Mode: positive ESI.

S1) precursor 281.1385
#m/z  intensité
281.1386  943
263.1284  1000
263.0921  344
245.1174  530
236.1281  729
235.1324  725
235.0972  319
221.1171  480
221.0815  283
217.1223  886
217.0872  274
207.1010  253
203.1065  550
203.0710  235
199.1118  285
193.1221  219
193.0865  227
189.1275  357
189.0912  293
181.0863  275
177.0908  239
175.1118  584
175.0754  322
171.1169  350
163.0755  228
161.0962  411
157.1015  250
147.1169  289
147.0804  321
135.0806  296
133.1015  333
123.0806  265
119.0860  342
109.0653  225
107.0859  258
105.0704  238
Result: Likely formula C15H20O5 ([M+H]+, ion C15H21O5+). (p = 0.84). Elutes at 3.6 min.
Assigned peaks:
- m/z 105.0704 C8H9+
- m/z 107.0859 C8H11+
- m/z 109.0653 C7H9O+
- m/z 119.0860 C9H11+
- m/z 123.0806 C8H11O+
- m/z 133.1015 C10H13+
- m/z 135.0806 C9H11O+
- m/z 147.0804 C10H11O+
- m/z 147.1169 C11H15+
- m/z 157.1015 C12H13+
- m/z 161.0962 C11H13O+
- m/z 163.0755 C10H11O2+
- m/z 171.1169 C13H15+
- m/z 175.0754 C11H11O2+
- m/z 175.1118 C12H15O+
- m/z 177.0908 C11H13O2+
- m/z 181.0863 C10H13O3+
- m/z 189.0912 C12H13O2+ (C3H8O3 lost)
- m/z 189.1275 C13H17O+ (C2H4O4 lost)
- m/z 193.0865 C11H13O3+ (C4H8O2 lost)
- m/z 193.1221 C12H17O2+ (C3H4O3 lost)
- m/z 199.1118 C14H15O+ (CH6O4 lost)
- m/z 203.0710 C12H11O3+ (C3H10O2 lost)
- m/z 203.1065 C13H15O2+ (C2H6O3 lost)
- m/z 217.0872 C13H13O3+ (C2H8O2 lost)
- m/z 217.1223 C14H17O2+ (CH2O2 + H2O lost)
- m/z 221.0815 C12H13O4+ (C3H8O lost)
- m/z 221.1171 C13H17O3+ (C2H4O2 lost)
- m/z 235.0972 C13H15O4+ (C2H6O lost)
- m/z 235.1324 C14H19O3+ (CH2O2 lost)
- m/z 245.1174 C15H17O3+ (2 H2O lost)
- m/z 263.1284 C15H19O4+ (H2O lost)
- m/z 281.1386 precursor

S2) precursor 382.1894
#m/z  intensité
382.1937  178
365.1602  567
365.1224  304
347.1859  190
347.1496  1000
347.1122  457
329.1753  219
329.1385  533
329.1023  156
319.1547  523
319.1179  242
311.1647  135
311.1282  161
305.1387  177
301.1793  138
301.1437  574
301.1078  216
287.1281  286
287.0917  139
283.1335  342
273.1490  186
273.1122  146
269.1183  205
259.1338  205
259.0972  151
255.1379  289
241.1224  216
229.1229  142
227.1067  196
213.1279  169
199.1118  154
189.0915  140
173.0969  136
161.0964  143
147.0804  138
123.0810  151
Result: Likely metal adduct ion. This scan alone may not settle the call. (p = 0.76). Elutes at 3.6 min.

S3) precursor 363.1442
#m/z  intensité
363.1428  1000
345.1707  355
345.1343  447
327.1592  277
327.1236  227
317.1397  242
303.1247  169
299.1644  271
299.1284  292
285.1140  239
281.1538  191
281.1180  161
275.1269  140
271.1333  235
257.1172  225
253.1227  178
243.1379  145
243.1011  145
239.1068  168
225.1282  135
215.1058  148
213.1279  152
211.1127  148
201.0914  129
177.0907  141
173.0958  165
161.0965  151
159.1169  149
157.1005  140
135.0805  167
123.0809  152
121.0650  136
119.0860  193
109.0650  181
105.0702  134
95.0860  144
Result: Likely formula C19H22O7 ([M+H]+, ion C19H23O7+). (p = 0.78). Elutes at 3.6 min.
Ranked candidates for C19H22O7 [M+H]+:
- Nagilactone C, CC(C)c1oc(=O)cc2c1C(O)C1OC(=O)C3(C)C(O)C4OC4C2(C)C13: 0.15
- something else: 0.85
Assigned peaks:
- m/z 95.0860 C7H11+
- m/z 105.0702 C8H9+
- m/z 109.0650 C7H9O+
- m/z 119.0860 C9H11+
- m/z 121.0650 C8H9O+
- m/z 123.0809 C8H11O+
- m/z 135.0805 C9H11O+
- m/z 159.1169 C12H15+
- m/z 161.0965 C11H13O+
- m/z 173.0958 C12H13O+
- m/z 177.0907 C11H13O2+
- m/z 201.0914 C13H13O2+
- m/z 211.1127 C15H15O+
- m/z 213.1279 C15H17O+
- m/z 225.1282 C16H17O+
- m/z 239.1068 C16H15O2+
- m/z 243.1011 C15H15O3+
- m/z 243.1379 C16H19O2+
- m/z 253.1227 C17H17O2+
- m/z 257.1172 C16H17O3+
- m/z 271.1333 C17H19O3+ (C2H4O4 lost)
- m/z 281.1180 C18H17O3+ (CH6O4 lost)
- m/z 285.1140 C17H17O4+ (C2H6O3 lost)
- m/z 299.1284 C18H19O4+ (CH2O2 + H2O lost)
- m/z 303.1247 C17H19O5+ (C2H4O2 lost)
- m/z 317.1397 C18H21O5+ (CH2O2 lost)
- m/z 327.1236 C19H19O5+ (2 H2O lost)
- m/z 345.1343 C19H21O6+ (H2O lost)
- m/z 363.1428 precursor

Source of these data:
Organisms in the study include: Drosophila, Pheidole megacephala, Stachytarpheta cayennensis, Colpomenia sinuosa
Mass spectrometer: Q Exactive
Run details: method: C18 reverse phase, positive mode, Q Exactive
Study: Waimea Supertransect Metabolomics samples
